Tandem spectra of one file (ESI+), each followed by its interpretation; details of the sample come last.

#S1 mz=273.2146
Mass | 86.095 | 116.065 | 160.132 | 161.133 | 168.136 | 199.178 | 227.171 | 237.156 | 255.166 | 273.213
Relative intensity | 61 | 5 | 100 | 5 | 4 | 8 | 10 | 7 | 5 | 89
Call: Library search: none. Formula candidates: C14H29N2O3+ (44% of fragment height). Precursor loses C2H6O to 227.171. Low-mass fragments fit 86.095 C5H12N+. RT 3.5 min.

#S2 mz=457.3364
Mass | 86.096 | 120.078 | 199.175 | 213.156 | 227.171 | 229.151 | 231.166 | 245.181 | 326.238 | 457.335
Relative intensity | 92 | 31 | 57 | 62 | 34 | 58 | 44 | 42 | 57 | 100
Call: Composition C23H45N4O5+; not identified further. This scan alone may not settle the call. RT 3.5 min.

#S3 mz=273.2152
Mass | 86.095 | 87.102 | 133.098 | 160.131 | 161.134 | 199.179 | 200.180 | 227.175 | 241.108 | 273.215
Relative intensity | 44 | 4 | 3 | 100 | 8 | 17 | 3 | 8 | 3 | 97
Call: Ion formula probably C14H29N2O3+. This scan alone may not settle the call. RT 3.6 min.

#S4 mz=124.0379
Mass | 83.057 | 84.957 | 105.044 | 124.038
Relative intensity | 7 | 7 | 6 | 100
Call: Ion formula probably C6H6NO2+. This scan alone may not settle the call. RT 3.6 min.

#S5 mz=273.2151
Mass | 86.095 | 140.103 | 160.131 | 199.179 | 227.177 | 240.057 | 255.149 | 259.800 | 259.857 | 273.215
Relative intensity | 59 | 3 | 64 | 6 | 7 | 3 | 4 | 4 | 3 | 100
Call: C14H29N2O3+; most likely C14H28N2O3 as [M+H]+. No structure assigned. This scan alone may not settle the call. (p = 0.84). RT 3.6 min.
Fragment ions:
86.095 C5H12N+
199.179 C11H23N2O+ loss of C3H6O2
227.177 C12H23N2O2+ loss of C2H6O
273.215 C14H29N2O3+ (precursor)

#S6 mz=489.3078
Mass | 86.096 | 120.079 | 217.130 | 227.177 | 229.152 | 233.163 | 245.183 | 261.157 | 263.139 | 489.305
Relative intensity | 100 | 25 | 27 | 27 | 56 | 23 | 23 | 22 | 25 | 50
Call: C26H41N4O5+; most likely C26H40N4O5 as [M+H]+. No structure assigned. (p = 0.76). RT 3.6 min.
Fragment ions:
86.096 C5H12N+
120.079 C8H10N+
217.130 C8H17N4O3+
227.177 C12H23N2O2+
229.152 C11H21N2O3+
245.183 C12H25N2O3+
261.157 C10H21N4O4+
263.139 C14H19N2O3+
489.305 C26H41N4O5+ (precursor)

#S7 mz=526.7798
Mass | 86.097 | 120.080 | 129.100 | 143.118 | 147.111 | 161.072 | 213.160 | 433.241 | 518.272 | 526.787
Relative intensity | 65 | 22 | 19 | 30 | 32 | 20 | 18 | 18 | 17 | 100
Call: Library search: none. No formula scored well. Low-mass fragments fit 86.097 C5H12N+. RT 3.6 min.

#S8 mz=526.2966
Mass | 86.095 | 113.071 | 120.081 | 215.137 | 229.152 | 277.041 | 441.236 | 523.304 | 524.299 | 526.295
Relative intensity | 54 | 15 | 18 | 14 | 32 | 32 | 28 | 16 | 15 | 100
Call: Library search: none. No formula scored well. Low-mass fragments fit 113.071 C5H9N2O+, 86.095 C5H12N+. RT 3.7 min.

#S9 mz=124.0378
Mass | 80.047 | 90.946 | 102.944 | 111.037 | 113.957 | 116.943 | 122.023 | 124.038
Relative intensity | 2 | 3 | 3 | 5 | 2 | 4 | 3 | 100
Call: Composition C6H6NO2+; not identified further. This scan alone may not settle the call. RT 3.9 min.

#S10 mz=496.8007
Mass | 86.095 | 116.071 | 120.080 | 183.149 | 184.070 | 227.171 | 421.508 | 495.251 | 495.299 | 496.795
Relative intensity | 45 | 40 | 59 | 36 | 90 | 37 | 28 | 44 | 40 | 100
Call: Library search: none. No formula scored well. Low-mass fragments fit 116.071 C5H10NO2+, 86.095 C5H12N+. RT 3.9 min.

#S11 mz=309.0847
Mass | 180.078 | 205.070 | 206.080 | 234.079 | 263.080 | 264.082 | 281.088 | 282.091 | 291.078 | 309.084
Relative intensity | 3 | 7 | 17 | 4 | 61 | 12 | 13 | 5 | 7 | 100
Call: Likely Flazin, O=C(O)c1cc2c([nH]c3ccccc32)c(-c2ccc(CO)o2)n1 (C17H12N2O4, [M+H]+). Likely class: Harmala alkaloids. (p = 0.79). RT 3.9 min.
Fragment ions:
263.080 C16H11N2O2+ loss of CH2O2
291.078 C17H11N2O3+ loss of H2O
309.084 C17H13N2O4+ (precursor)
Possible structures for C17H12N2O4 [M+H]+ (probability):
Flazin, O=C(O)c1cc2c([nH]c3ccccc32)c(-c2ccc(CO)o2)n1, p=0.79
other, p=0.21

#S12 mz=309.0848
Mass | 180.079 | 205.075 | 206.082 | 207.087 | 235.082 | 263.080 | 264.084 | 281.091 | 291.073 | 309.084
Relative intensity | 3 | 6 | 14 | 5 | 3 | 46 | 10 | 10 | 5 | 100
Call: Likely Flazin, O=C(O)c1cc2c([nH]c3ccccc32)c(-c2ccc(CO)o2)n1 (C17H12N2O4, [M+H]+). Likely class: Harmala alkaloids. (p = 0.80). RT 3.9 min.
Fragment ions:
180.079 C13H10N+
205.075 C14H9N2+
263.080 C16H11N2O2+ loss of CH2O2
281.091 C16H13N2O3+ loss of CO
291.073 C17H11N2O3+ loss of H2O
309.084 C17H13N2O4+ (precursor)
Possible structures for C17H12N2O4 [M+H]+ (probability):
Flazin, O=C(O)c1cc2c([nH]c3ccccc32)c(-c2ccc(CO)o2)n1, p=0.80
other, p=0.20

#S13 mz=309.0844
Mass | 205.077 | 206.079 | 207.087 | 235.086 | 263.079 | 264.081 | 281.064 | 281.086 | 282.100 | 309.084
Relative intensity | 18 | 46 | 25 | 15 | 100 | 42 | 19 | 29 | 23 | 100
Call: Ion formula probably C17H13N2O4+. This scan alone may not settle the call. RT 4.0 min.

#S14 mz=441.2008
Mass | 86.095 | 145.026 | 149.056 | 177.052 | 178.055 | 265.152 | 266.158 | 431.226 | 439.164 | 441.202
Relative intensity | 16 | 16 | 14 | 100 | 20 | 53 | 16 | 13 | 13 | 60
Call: Likely Diferuloyl putrescine, COc1cc(C=CC(=O)NCCCCNC(=O)C=Cc2ccc(O)c(OC)c2)ccc1O or a close isomer (C24H28N2O6, [M+H]+). (p = 0.75). RT 4.0 min.
Fragment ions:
86.095 C5H12N+
145.026 C4H5N2O4+
149.056 C4H9N2O4+
177.052 C5H9N2O5+
441.202 C24H29N2O6+ (precursor)
Possible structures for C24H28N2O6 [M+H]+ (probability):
Diferuloyl putrescine, COc1cc(C=CC(=O)NCCCCNC(=O)C=Cc2ccc(O)c(OC)c2)ccc1O, p=0.43
COc1ccc(C=CC(=O)NCCCCNC(=O)C=Cc2ccc(OC)c(O)c2)cc1O, p=0.10
other, p=0.47

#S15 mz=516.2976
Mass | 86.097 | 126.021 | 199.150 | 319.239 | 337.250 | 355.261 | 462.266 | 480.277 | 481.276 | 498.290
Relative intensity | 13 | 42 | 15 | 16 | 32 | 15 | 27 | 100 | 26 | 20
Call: [M+H]+ of C26H45NO7S; best candidate, uncertain: taurohyocholic acid, CC(CCC(=O)NCCS(=O)(=O)O)C1CCC2C3C(O)C(O)C4CC(O)CCC4(C)C3CCC12C. Likely class: Steroids and steroid derivatives. (p = 0.52). RT 4.1 min.
Fragment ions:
86.097 C5H12N+
126.021 C2H8NO3S+
319.239 C24H31+
337.250 C24H33O+
355.261 C24H35O2+
462.266 C26H40NO4S+ loss of 3 H2O
480.277 C26H42NO5S+ loss of 2 H2O
498.290 C26H44NO6S+ loss of H2O
Possible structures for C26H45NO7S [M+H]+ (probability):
taurohyocholic acid, CC(CCC(=O)NCCS(=O)(=O)O)C1CCC2C3C(O)C(O)C4CC(O)CCC4(C)C3CCC12C, p=0.52
CC(CCC(=O)NCCS(=O)(=O)O)C1CCC2C3CC(O)C4CC(O)CCC4(C)C3CC(O)C12C, p=0.07
CC(CCC(=O)NCCS(=O)(=O)O)C1CCC2C3(O)CCC4CC(O)CCC4(C)C3CC(O)C12C, p=0.05
other, p=0.36

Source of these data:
Source: Mus musculus
Mass spectrometer: maXis
Study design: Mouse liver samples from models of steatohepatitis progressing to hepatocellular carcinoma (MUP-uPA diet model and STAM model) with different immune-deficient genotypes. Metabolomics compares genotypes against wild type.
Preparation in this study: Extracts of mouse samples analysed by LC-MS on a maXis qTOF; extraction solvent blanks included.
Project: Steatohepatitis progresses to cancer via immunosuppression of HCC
